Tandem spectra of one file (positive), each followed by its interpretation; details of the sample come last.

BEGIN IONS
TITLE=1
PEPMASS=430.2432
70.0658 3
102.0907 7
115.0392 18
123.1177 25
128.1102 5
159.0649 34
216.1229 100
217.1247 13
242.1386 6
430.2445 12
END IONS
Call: Likely COC(=O)CCC(=O)OCCN1C(C)(C)CC(OC(=O)CCC(=O)OC)CC1(C)C (C21H35NO8, [M+H]+). Class: Carboxylic acids and derivatives. It comes off at 3.4 min.
Chance of each structure for C21H35NO8 [M+H]+: COC(=O)CCC(=O)OCCN1C(C)(C)CC(OC(=O)CCC(=O)OC)CC1(C)C (0.78); other (0.22)

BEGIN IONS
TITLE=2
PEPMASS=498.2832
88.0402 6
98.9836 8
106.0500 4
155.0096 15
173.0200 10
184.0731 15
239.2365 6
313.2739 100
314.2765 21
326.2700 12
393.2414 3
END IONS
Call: Fragment formulas: 313.2739 C19H37O3+, 155.0096 C3H8O5P+. Likely the lipid LPS 16:0 (C22H44NO9P, [M+H]+). It comes off at 6.4 min.

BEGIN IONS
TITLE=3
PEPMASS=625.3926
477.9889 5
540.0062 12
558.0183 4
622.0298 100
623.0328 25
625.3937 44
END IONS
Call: Ion formula C32H58NaO10+; adduct and structure open. Another ion of the same compound would help confirm this. Some main peaks are unassigned, so the spectrum may be mixed. It comes off at 6.7 min.

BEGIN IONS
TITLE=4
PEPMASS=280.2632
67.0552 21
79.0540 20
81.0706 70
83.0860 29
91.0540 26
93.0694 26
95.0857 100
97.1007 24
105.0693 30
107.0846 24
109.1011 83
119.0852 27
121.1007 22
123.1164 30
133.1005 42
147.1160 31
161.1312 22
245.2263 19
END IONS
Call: Precursor loses H2O + NH3 to 245.2263. Fragment formulas: 147.1160 C11H15+, 133.1005 C10H13+, 123.1164 C9H15+, 109.1011 C8H13+, 95.0857 C7H11+, 81.0706 C6H9+. A weak lead: FA 18:2 amide, C18H33NO, [M+H]+. It comes off at 7.5 min.

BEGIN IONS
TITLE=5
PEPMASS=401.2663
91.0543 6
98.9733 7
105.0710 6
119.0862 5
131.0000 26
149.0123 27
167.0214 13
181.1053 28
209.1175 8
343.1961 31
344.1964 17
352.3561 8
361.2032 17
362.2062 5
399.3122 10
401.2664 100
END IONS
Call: Ion formula C23H38NaO4+; adduct and structure open. Another ion of the same compound would help confirm this. Some main peaks are unassigned, so the spectrum may be mixed. It comes off at 7.6 min.

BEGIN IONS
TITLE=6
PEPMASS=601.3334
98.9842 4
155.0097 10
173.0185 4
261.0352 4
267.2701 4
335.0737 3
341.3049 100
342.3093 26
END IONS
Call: Likely the lipid LPI 18:0 (C27H53O12P, [M+H]+). It comes off at 7.0 min.

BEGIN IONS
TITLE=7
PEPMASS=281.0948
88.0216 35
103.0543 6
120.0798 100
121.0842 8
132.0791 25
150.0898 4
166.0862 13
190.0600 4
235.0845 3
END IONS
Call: Likely 3-phenyl-2-(1,3-thiazolidine-4-carbonylamino)propanoic acid, O=C(O)C(Cc1ccccc1)NC(=O)C1CSCN1 or a close isomer (C13H16N2O3S, [M+H]+). Class: Carboxylic acids and derivatives. It comes off at 2.8 min.
Chance of each structure for C13H16N2O3S [M+H]+: 3-phenyl-2-(1,3-thiazolidine-4-carbonylamino)propanoic acid, O=C(O)C(Cc1ccccc1)NC(=O)C1CSCN1 (0.72); other (0.28)

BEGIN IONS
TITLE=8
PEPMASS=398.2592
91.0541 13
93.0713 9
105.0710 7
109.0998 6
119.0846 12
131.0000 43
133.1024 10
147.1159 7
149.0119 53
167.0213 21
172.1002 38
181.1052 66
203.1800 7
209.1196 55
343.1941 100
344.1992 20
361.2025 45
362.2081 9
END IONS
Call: Fragments with one fitting formula: 147.1159 C11H15+, 119.0846 C9H11+, 91.0541 C7H7+. It comes off at 7.6 min.

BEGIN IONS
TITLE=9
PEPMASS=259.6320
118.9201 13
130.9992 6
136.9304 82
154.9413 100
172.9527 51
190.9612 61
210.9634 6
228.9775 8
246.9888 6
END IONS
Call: Likely inorganic or metal-containing ion. It comes off at 6.6 min.

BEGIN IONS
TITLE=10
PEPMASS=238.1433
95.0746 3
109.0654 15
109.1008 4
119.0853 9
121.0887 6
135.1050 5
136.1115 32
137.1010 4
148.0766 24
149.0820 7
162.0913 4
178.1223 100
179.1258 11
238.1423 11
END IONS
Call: Precursor loses C2H4O2 to 178.1223. Main product ions: 178.1223 C11H16NO+, 136.1115 C9H14N+. C13H20NO3+; most likely C13H19NO3 as [M+H]+. No structure assigned. It comes off at 4.9 min.

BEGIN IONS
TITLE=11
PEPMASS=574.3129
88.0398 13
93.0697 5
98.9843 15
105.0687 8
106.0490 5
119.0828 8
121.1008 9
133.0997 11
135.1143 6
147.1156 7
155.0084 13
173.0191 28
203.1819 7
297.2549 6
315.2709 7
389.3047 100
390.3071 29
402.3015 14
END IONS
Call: Peaks explained: 389.3047 C25H41O3+, 98.9843 H4O4P+. A weak lead: LPS 22:4, C28H48NO9P, [M+H]+. It comes off at 6.7 min.

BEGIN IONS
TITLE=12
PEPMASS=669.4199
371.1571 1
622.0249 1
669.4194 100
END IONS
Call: Ion formula C34H62NaO11+; adduct and structure open. Another ion of the same compound would help confirm this. It comes off at 6.7 min.

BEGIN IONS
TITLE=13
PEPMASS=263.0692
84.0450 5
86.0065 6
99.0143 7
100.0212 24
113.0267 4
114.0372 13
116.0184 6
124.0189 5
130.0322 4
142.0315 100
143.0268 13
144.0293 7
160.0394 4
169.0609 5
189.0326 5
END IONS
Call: Fragments with one fitting formula: 144.0293 C5H6NO4+. Tentative formulas, best first: C9H15N2O5S+, score 0.69. The first would be C9H14N2O5S as [M+H]+. It comes off at 1.0 min.

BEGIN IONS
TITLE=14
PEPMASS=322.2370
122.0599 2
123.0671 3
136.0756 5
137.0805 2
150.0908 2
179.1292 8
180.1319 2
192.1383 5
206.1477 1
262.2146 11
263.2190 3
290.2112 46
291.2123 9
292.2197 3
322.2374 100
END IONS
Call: Precursor loses C2H4O2 to 262.2146. [M+H]+ of C19H31NO3; a weak lead is methyl 12-(5-hydroxy-6-methyl-2-pyridinyl)dodecanoate, COC(=O)CCCCCCCCCCCc1ccc(O)c(C)n1 or something close to it. It comes off at 4.8 min.
Chance of each structure for C19H31NO3 [M+H]+: methyl 12-(5-hydroxy-6-methyl-2-pyridinyl)dodecanoate, COC(=O)CCCCCCCCCCCc1ccc(O)c(C)n1 (0.27); other (0.73)

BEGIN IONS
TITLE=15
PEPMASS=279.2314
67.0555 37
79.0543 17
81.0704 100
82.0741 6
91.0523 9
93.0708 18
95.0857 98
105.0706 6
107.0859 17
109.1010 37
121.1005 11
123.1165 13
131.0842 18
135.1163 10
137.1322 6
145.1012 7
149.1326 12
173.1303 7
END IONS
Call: Likely the lipid FA 18:3 (C18H30O2, [M+H]+). It comes off at 6.6 min.

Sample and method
Sample origin: Mus musculus
Instrument: impact
Study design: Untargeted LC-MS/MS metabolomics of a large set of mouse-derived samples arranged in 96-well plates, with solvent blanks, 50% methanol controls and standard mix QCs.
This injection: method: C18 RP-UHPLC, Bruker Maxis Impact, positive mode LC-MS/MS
